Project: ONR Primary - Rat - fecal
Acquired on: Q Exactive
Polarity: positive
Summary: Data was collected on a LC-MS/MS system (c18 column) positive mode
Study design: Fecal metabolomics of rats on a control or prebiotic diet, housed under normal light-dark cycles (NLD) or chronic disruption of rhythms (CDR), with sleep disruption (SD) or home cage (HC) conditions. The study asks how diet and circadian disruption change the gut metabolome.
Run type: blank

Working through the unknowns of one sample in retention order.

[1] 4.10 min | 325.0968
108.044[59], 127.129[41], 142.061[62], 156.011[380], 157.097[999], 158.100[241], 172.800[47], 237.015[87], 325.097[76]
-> Likely formula C13H16N4O4S ([M+H]+, ion C13H17N4O4S+). A better scan would help confirm this. (p = 0.74).
Peak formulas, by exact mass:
  108.044 C6H6NO+
  142.061 C5H8N3O2+
  156.011 C6H6NO2S+
  157.097 C7H13N2O2+
  325.097 precursor
Possible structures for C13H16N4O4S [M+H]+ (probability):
  CCOc1nc(NS(=O)(=O)c2ccc(N)cc2)cc(OC)n1 (in silico): 0.07
  CCOc1cc(NS(=O)(=O)c2ccc(N)cc2)nc(OC)n1 (in silico): 0.03
  other: 0.90

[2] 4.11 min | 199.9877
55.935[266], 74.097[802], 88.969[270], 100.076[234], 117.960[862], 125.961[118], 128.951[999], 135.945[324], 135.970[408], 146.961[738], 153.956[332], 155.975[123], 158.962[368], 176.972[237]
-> Likely inorganic or metal-containing ion. (p = 0.80)

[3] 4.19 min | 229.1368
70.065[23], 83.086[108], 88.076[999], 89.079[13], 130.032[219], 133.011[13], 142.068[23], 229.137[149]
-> Likely N-cyclohexylmorpholine-4-carbothioamide, S=C(NC1CCCCC1)N1CCOCC1 (C11H20N2OS, [M+H]+). Likely class: Oxazinanes. (p = 0.74).
Peak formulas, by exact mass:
  83.086 C6H11+
  88.076 C4H10NO+
  130.032 C5H8NOS+
  229.137 precursor
Possible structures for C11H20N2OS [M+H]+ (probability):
  N-cyclohexylmorpholine-4-carbothioamide, S=C(NC1CCCCC1)N1CCOCC1: 0.74
  other: 0.26

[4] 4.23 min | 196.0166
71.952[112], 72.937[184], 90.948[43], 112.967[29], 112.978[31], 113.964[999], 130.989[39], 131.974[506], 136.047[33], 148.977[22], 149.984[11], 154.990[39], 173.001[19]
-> Likely inorganic or metal-containing ion. (p = 0.80)

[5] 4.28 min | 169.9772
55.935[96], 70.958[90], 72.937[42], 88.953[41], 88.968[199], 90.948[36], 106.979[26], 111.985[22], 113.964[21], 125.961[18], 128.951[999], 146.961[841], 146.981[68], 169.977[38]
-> Likely inorganic or metal-containing ion. (p = 0.80)

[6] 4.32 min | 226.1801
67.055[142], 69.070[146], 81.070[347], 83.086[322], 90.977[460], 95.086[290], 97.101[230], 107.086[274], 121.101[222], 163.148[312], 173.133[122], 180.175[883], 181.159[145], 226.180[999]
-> Best ion formula, uncertain: C13H24NO2+. (p = 0.88).
Peak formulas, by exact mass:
  67.055 C5H7+
  69.070 C5H9+
  81.070 C6H9+
  83.086 C6H11+
  95.086 C7H11+
  97.101 C7H13+
  107.086 C8H11+
  121.101 C9H13+
  163.148 C12H19+
  173.133 C13H17+
  180.175 C12H22N+
  181.159 C12H21O+
  226.180 precursor

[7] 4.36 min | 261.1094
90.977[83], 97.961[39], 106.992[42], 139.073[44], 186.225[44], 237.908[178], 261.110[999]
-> Best ion formula, uncertain: C13H18NaO4+. Another ion of the same compound would help confirm this.

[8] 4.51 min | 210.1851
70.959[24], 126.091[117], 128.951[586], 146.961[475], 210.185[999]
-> Likely inorganic or metal-containing ion. (p = 0.80)

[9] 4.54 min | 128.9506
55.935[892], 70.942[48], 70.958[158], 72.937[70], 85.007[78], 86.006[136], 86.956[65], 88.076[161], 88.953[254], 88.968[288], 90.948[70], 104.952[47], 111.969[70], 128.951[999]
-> Likely inorganic or metal-containing ion. (p = 0.80)

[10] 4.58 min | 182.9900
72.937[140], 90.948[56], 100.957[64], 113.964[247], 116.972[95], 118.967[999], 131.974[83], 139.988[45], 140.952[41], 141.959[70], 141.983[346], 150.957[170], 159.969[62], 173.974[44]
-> Likely inorganic or metal-containing ion. (p = 0.80)

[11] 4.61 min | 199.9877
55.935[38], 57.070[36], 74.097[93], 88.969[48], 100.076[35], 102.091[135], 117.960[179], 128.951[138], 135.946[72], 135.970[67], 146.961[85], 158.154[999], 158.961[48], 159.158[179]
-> Likely inorganic or metal-containing ion. (p = 0.80)

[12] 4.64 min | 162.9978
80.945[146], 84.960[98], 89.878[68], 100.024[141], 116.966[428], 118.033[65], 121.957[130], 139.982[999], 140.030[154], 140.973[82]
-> Likely inorganic or metal-containing ion. (p = 0.80)

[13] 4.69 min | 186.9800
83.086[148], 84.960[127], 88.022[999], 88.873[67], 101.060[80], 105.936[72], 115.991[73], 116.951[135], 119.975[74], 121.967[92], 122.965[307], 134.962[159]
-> Likely inorganic or metal-containing ion. A better scan would help confirm this. (p = 0.73)

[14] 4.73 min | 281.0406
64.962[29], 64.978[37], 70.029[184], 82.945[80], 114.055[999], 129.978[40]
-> Formula candidates: C12H13N2O2S2+ 0.49; C11H9N2O7+ 0.37.

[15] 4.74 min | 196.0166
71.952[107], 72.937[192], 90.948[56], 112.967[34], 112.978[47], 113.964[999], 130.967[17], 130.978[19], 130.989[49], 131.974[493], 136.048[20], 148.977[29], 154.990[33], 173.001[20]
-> Likely inorganic or metal-containing ion. (p = 0.80)
